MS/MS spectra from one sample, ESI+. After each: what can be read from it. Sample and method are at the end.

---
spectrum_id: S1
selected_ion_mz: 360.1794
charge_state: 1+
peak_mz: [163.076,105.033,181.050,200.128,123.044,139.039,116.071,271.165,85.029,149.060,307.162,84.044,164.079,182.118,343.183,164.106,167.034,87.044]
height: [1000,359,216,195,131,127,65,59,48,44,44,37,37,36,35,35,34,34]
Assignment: [M+NH4]+ of C20H22O5; best candidate, uncertain: Di(propylene glycol) dibenzoate, CC(COCC(C)OC(=O)c1ccccc1)OC(=O)c1ccccc1. Estimated probability 0.56. Eluted at 1.5 min.
Structure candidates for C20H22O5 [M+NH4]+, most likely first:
  Di(propylene glycol) dibenzoate, CC(COCC(C)OC(=O)c1ccccc1)OC(=O)c1ccccc1: 56%
  3-(3-benzoyloxypropoxy)propyl benzoate, O=C(OCCCOCCCOC(=O)c1ccccc1)c1ccccc1: 11%
  2-(2-benzoyloxypropoxy)propyl benzoate, CC(COC(=O)c1ccccc1)OCC(C)OC(=O)c1ccccc1: 11%
  none of these: 22%
Annotated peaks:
  85.029 = C4H5O2+
  105.033 = C7H5O+
  123.044 = C7H7O2+
  139.039 = C7H7O3+
  149.060 = C9H9O2+
  163.076 = C10H11O2+
  181.050 = C9H9O4+
  200.128 = C10H18NO3+

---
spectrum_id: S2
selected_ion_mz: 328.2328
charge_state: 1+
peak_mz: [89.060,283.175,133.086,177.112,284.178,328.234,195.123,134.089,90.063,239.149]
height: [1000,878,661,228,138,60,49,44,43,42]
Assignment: [M+NH4]+ of C14H30O7; best candidate, uncertain: CCOCCOCCOCCOCCOCCOCCO. Likely class: Organooxygen compounds. Estimated probability 0.62. Eluted at 1.5 min.
Structure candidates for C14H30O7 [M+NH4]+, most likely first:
  CCOCCOCCOCCOCCOCCOCCO: 62%
  none of these: 38%
Annotated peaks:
  89.060 = C4H9O2+
  133.086 = C6H13O3+
  177.112 = C8H17O4+
  195.123 = C8H19O5+
  239.149 = C10H23O6+ (C4H11NO lost)
  283.175 = C12H27O7+ (C2H7N lost)
  328.234 = C14H34NO7+ (precursor)

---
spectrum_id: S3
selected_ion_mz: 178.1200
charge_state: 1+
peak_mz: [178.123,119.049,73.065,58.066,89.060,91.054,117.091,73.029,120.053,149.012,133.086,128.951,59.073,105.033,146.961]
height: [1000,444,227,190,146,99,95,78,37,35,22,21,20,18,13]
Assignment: Likely formula C11H15NO ([M+H]+, ion C11H16NO+). Estimated probability 0.88. Eluted at 1.5 min.
Annotated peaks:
  58.066 = C3H8N+
  73.065 = C4H9O+
  91.054 = C7H7+ (C4H9NO lost)
  105.033 = C7H5O+ (C4H11N lost)
  119.049 = C8H7O+ (C3H9N lost)
  178.123 = C11H16NO+ (precursor)

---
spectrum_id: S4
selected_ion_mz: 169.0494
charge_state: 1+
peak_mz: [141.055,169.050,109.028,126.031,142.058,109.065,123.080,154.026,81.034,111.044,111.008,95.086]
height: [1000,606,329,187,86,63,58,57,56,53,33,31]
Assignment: Likely formula C8H8O4 ([M+H]+, ion C8H9O4+). Estimated probability 0.83. Eluted at 1.6 min.
Structure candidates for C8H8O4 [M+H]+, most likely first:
  2,6-Dimethoxyquinone, COC1=CC(=O)C=C(OC)C1=O: 30%
  2,5-Dimethoxy-1,4-benzoquinone, COC1=CC(=O)C(OC)=CC1=O: 17%
  4,5-dimethoxycyclohexa-3,5-diene-1,2-dione, COC1=CC(=O)C(=O)C=C1OC: 9%
  3,5-dimethoxycyclohexa-3,5-diene-1,2-dione, COC1=CC(=O)C(=O)C(OC)=C1: 5%
  none of these: 39%
Annotated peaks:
  81.034 = C5H5O+ (C3H4O3 lost)
  109.028 = C6H5O2+ (C2H4O2 lost)
  111.044 = C6H7O2+ (C2H2O2 lost)
  126.031 = C6H6O3+•
  141.055 = C7H9O3+ (CO lost)
  169.050 = C8H9O4+ (precursor)

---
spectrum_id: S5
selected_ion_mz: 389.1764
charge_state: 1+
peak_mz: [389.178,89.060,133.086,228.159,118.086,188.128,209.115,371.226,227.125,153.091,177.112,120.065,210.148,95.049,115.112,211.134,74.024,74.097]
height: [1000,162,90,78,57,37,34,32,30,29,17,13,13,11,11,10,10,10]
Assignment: Neutral losses: C6H10O5 to 227.125, C6H12O6 to 209.115. Fragments with one fitting formula: 120.065 C4H10NO3+, 118.086 C5H12NO2+, 89.060 C4H9O2+, 74.097 C4H12N+, 74.024 C2H4NO2+. Commonly read as 89.060 (polyethylene glycol unit), though other structures fit. Formula candidates: C13H29N2O11+ 0.14. Eluted at 1.6 min.

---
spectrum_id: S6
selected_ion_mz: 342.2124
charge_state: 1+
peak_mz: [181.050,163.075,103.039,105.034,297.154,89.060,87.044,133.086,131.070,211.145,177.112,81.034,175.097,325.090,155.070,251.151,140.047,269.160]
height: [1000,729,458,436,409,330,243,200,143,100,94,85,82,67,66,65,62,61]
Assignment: Likely formula C14H28O8 ([M+NH4]+, ion C14H32NO8+). Estimated probability 0.87. Eluted at 1.6 min.
Structure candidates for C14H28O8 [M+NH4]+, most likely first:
  CCOC(=O)COCCOCCOCCOCCOCCO: 12%
  none of these: 88%
Annotated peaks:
  81.034 = C5H5O+
  87.044 = C4H7O2+
  89.060 = C4H9O2+
  103.039 = C4H7O3+
  105.034 = C7H5O+
  131.070 = C6H11O3+
  133.086 = C6H13O3+
  155.070 = C8H11O3+
  163.075 = C10H11O2+
  175.097 = C8H15O4+
  177.112 = C8H17O4+
  181.050 = C9H9O4+
  251.151 = C11H23O6+ (C3H9NO2 lost)
  269.160 = C11H25O7+ (C3H7NO lost)
  297.154 = C12H25O8+ (C2H7N lost)

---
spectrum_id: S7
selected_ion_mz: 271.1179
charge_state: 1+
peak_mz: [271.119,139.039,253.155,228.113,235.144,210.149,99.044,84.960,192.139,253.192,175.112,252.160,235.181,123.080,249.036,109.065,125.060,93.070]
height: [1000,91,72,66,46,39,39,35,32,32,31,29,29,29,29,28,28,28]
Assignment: Neutral losses: HNCO to 228.113, C6H10O4 to 125.060, C6H10O5 to 109.065. Fragments with one fitting formula: 93.070 C7H9+. Eluted at 1.6 min.

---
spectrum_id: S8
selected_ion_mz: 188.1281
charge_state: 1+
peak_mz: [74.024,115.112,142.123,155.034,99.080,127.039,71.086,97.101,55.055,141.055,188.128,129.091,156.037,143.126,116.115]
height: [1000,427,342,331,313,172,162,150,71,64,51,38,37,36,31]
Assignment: [M+H]+ of C9H17NO3; best candidate, uncertain: 2-amino-4-oxononanoic acid, CCCCCC(=O)CC(N)C(=O)O. Likely class: Carboxylic acids and derivatives. Estimated probability 0.68. Eluted at 1.6 min.
Structure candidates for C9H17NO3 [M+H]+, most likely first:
  2-amino-4-oxononanoic acid, CCCCCC(=O)CC(N)C(=O)O: 68%
  none of these: 32%
Annotated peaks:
  55.055 = C4H7+
  71.086 = C5H11+
  74.024 = C2H4NO2+
  97.101 = C7H13+ (C2H5NO3 lost)
  99.080 = C6H11O+ (C3H7NO2 lost)
  115.112 = C7H15O+ (C2H3NO2 lost)
  142.123 = C8H16NO+ (CH2O2 lost)
  188.128 = C9H18NO3+ (precursor)

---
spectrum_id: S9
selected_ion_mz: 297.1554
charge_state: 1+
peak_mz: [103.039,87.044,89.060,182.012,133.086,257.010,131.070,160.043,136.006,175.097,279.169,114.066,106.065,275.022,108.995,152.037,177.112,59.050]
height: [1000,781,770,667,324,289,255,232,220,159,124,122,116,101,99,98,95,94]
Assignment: Likely formula C12H24O8 ([M+H]+, ion C12H25O8+). Estimated probability 0.73. Eluted at 1.6 min.
Annotated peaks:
  59.050 = C3H7O+
  87.044 = C4H7O2+
  89.060 = C4H9O2+
  103.039 = C4H7O3+
  131.070 = C6H11O3+
  133.086 = C6H13O3+
  175.097 = C8H15O4+
  177.112 = C8H17O4+

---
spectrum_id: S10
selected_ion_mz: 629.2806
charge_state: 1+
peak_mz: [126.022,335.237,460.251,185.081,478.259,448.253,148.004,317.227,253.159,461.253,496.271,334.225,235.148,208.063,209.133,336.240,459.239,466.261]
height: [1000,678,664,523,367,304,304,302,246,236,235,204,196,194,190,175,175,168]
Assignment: Best ion formula, uncertain: C26H49N2O11S2+. Estimated probability 0.51. Eluted at 1.6 min.
Annotated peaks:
  126.022 = C2H8NO3S+
  185.081 = C9H13O4+
  208.063 = C7H14NO4S+
  460.251 = C23H40O7S+•
  466.261 = C25H40NO5S+

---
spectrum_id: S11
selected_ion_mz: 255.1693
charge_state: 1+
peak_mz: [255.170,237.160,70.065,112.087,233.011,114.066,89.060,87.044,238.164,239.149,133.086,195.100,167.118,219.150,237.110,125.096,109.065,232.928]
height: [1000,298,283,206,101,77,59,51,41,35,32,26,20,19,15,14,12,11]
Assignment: Best ion formula, uncertain: C13H23N2O3+. This scan alone may not settle the call. Estimated probability 0.78. Eluted at 1.6 min.
Annotated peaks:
  70.065 = C4H8N+
  87.044 = C4H7O2+
  109.065 = C7H9O+
  125.096 = C8H13O+
  167.118 = C9H15N2O+ (C4H8O2 lost)
  219.150 = C13H19N2O+ (2 H2O lost)
  237.160 = C13H21N2O2+ (H2O lost)
  255.170 = C13H23N2O3+ (precursor)

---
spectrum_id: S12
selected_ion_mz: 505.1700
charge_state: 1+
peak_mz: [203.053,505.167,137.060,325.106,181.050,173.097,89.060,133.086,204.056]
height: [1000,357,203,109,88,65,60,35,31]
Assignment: Tentatively Hovetrichoside A, COc1cc(C(CO)C(OC2OC(CO)C(O)C(O)C2O)c2ccc(O)c(OC)c2)ccc1O or a related isomer (C23H30O11, [M+Na]+). Likely class: Stilbenes. Estimated probability 0.60. Eluted at 1.6 min.
Structure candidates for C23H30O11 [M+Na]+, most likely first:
  Hovetrichoside A, COc1cc(C(CO)C(OC2OC(CO)C(O)C(O)C2O)c2ccc(O)c(OC)c2)ccc1O: 60%
  none of these: 40%
Annotated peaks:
  89.060 = C4H9O2+
  137.060 = C8H9O2+
  173.097 = C12H13O+
  181.050 = C9H9O4+
  203.053 = C6H12NaO6+
  325.106 = C17H18NaO5+
  505.167 = C23H30NaO11+ (precursor)

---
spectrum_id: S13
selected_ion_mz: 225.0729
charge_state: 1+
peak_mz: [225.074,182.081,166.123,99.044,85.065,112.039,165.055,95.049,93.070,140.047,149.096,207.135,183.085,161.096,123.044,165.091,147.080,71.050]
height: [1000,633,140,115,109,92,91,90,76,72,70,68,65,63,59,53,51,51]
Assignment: Best ion formula, uncertain: C9H14NaO5+. This scan alone may not settle the call. Eluted at 1.6 min.

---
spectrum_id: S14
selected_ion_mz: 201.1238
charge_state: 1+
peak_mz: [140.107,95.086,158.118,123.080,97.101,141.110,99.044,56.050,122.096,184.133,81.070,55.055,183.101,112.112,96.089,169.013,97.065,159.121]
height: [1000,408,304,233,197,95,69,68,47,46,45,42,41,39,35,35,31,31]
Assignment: Ion formula C9H17N2O3+; adduct and structure open. This scan alone may not settle the call. Estimated probability 0.96. Eluted at 1.6 min.
Annotated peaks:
  55.055 = C4H7+
  56.050 = C3H6N+
  81.070 = C6H9+
  95.086 = C7H11+
  97.101 = C7H13+
  99.044 = C5H7O2+
  122.096 = C8H12N+ (CH5NO3 lost)
  123.080 = C8H11O+ (CH6N2O2 lost)
  140.107 = C8H14NO+ (CH3NO2 lost)
  158.118 = C8H16NO2+ (HNCO lost)

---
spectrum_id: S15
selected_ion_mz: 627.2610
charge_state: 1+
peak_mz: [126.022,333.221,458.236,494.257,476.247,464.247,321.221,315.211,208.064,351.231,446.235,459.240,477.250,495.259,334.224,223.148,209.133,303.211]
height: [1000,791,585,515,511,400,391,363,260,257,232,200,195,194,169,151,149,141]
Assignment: Likely formula C26H43NO11S2 ([M+NH4]+, ion C26H47N2O11S2+). Estimated probability 0.81. Eluted at 1.6 min.
Annotated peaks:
  126.022 = C2H8NO3S+
  208.064 = C7H14NO4S+
  446.235 = C25H36NO4S+
  476.247 = C22H38NO10+
  494.257 = C22H40NO11+

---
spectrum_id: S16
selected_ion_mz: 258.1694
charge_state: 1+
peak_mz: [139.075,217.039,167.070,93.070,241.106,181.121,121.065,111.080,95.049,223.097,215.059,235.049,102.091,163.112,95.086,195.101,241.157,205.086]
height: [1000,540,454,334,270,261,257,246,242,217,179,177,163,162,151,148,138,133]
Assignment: Likely formula C13H20O4 ([M+NH4]+, ion C13H24NO4+). Estimated probability 0.83. Eluted at 1.6 min.
Annotated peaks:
  93.070 = C7H9+
  95.049 = C6H7O+
  95.086 = C7H11+
  111.080 = C7H11O+
  121.065 = C8H9O+
  139.075 = C8H11O2+
  163.112 = C11H15O+ (C2H9NO3 lost)
  195.101 = C11H15O3+ (C2H9NO lost)

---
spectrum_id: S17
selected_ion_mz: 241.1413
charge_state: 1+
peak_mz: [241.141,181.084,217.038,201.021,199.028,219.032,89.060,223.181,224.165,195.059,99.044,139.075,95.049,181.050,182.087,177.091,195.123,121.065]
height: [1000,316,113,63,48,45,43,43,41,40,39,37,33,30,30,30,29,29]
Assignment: Likely formula C11H22O4 ([M+Na]+, ion C11H22NaO4+). Another ion of the same compound would help confirm this. Estimated probability 0.86. Eluted at 1.7 min.
Annotated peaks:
  89.060 = C4H9O2+
  95.049 = C6H7O+
  99.044 = C5H7O2+
  121.065 = C8H9O+
  139.075 = C8H11O2+
  181.084 = C8H14NaO3+ (C3H8O lost)
  241.141 = C11H22NaO4+ (precursor)

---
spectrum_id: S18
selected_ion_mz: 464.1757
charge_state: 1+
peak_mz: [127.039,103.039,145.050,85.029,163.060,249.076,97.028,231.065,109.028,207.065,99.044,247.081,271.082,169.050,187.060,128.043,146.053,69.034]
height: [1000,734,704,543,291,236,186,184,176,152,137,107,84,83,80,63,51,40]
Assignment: Tentatively COc1cc(OC2OC(COC(=O)CC(C)(O)CC(=O)O)C(O)C(O)C2O)ccc1O or a related isomer (C19H26O12, [M+NH4]+). Estimated probability 0.51. Eluted at 1.7 min.
Structure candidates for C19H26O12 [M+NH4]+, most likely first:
  COc1cc(OC2OC(COC(=O)CC(C)(O)CC(=O)O)C(O)C(O)C2O)ccc1O: 28%
  none of these: 72%
Annotated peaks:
  85.029 = C4H5O2+
  97.028 = C5H5O2+
  99.044 = C5H7O2+
  103.039 = C4H7O3+
  109.028 = C6H5O2+
  127.039 = C6H7O3+
  145.050 = C6H9O4+
  163.060 = C6H11O5+
  169.050 = C8H9O4+
  187.060 = C8H11O5+
  207.065 = C11H11O4+
  231.065 = C13H11O4+
  247.081 = C10H15O7+
  249.076 = C13H13O5+
  271.082 = C12H15O7+

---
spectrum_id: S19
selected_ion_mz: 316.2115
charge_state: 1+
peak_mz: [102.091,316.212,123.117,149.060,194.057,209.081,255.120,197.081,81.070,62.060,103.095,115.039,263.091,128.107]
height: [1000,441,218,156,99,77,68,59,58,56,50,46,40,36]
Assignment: Likely formula C16H29NO5 ([M+H]+, ion C16H30NO5+). This scan alone may not settle the call. Estimated probability 0.91. Eluted at 1.7 min.
Structure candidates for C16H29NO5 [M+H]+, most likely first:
  COC(=O)CCC(=O)OCCN1C(C)(C)CC(O)CC1(C)C: 40%
  C=C(CC(=O)OC)OOCCN1C(C)(C)CC(O)CC1(C)C: 4%
  none of these: 56%
Annotated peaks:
  62.060 = C2H8NO+
  81.070 = C6H9+
  102.091 = C5H12NO+
  115.039 = C5H7O3+
  123.117 = C9H15+
  149.060 = C9H9O2+
  316.212 = C16H30NO5+ (precursor)

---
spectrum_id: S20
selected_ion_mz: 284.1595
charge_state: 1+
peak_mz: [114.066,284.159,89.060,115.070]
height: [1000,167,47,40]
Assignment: Formula candidates: C13H22N3O4+ 0.38. Eluted at 1.7 min.

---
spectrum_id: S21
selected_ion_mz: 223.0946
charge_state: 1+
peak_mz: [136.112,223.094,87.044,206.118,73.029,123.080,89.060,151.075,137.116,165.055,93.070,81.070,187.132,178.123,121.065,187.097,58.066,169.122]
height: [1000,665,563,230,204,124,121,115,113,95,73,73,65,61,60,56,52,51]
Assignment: Ion formula C10H16NaO4+; adduct and structure open. This scan alone may not settle the call. Eluted at 1.7 min.

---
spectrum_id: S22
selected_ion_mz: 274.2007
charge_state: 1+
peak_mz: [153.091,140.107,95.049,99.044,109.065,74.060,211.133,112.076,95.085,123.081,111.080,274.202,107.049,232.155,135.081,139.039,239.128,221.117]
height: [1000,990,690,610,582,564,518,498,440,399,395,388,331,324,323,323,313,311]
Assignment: Ion formula C14H28NO4+; adduct and structure open. This scan alone may not settle the call. Estimated probability 0.94. Eluted at 1.7 min.
Annotated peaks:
  95.049 = C6H7O+
  95.085 = C7H11+
  99.044 = C5H7O2+
  107.049 = C7H7O+
  109.065 = C7H9O+
  111.080 = C7H11O+
  123.081 = C8H11O+
  135.081 = C9H11O+
  139.039 = C7H7O3+
  211.133 = C12H19O3+ (C2H9NO lost)
  232.155 = C11H22NO4+ (C3H6 lost)
  274.202 = C14H28NO4+ (precursor)

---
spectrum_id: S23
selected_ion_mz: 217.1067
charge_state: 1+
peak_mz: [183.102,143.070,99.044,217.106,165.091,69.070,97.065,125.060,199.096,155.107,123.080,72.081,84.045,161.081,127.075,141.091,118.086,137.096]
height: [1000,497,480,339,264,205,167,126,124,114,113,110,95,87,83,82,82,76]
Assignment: Likely formula C10H16O5 ([M+H]+, ion C10H17O5+). Estimated probability 0.80. Eluted at 1.7 min.
Annotated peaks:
  69.070 = C5H9+
  97.065 = C6H9O+
  99.044 = C5H7O2+
  123.080 = C8H11O+ (C2H6O4 lost)
  125.060 = C7H9O2+ (C3H8O3 lost)
  127.075 = C7H11O2+ (C3H6O3 lost)
  137.096 = C9H13O+ (CH4O4 lost)
  141.091 = C8H13O2+ (C2H4O3 lost)
  143.070 = C7H11O3+ (C3H6O2 lost)
  155.107 = C9H15O2+ (CH2O3 lost)
  161.081 = C7H13O4+ (C3H4O lost)
  199.096 = C10H15O4+ (H2O lost)
  217.106 = C10H17O5+ (precursor)

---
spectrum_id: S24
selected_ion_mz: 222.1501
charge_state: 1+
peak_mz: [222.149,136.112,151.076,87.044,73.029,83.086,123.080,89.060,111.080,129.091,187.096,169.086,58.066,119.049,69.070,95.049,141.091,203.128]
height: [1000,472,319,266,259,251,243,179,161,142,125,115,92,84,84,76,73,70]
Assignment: Ion formula C13H20NO2+; adduct and structure open. This scan alone may not settle the call. Estimated probability 0.93. Eluted at 1.7 min.
Annotated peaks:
  58.066 = C3H8N+
  69.070 = C5H9+
  73.029 = C3H5O2+
  83.086 = C6H11+
  87.044 = C4H7O2+
  95.049 = C6H7O+
  111.080 = C7H11O+
  119.049 = C8H7O+
  123.080 = C8H11O+ (C5H9NO lost)
  129.091 = C7H13O2+ (C6H7N lost)
  136.112 = C9H14N+ (C4H6O2 lost)
  141.091 = C8H13O2+ (C5H7N lost)
  151.076 = C9H11O2+ (C4H9N lost)
  222.149 = C13H20NO2+ (precursor)

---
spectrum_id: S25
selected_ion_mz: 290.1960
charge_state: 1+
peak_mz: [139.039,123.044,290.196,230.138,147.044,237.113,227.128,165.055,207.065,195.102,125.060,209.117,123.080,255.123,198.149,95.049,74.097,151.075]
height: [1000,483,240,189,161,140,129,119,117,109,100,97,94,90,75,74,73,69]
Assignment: Best ion formula, uncertain: C14H28NO5+. This scan alone may not settle the call. Estimated probability 0.74. Eluted at 1.7 min.
Annotated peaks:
  74.097 = C4H12N+
  95.049 = C6H7O+
  123.044 = C7H7O2+
  123.080 = C8H11O+
  125.060 = C7H9O2+
  139.039 = C7H7O3+
  147.044 = C9H7O2+
  151.075 = C9H11O2+
  195.102 = C11H15O3+ (C3H13NO2 lost)
  198.149 = C11H20NO2+ (C3H8O3 lost)
  209.117 = C12H17O3+ (C2H11NO2 lost)
  227.128 = C12H19O4+ (C2H9NO lost)
  230.138 = C11H20NO4+ (C3H8O lost)
  290.196 = C14H28NO5+ (precursor)

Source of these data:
Organism: Homo sapiens
Acquired on: Q Exactive
Sample metadata: material: feces; method: C18 reverse phase, positive ESI, Q Exactive; extract: ethanol-water (9:1); time: day 4
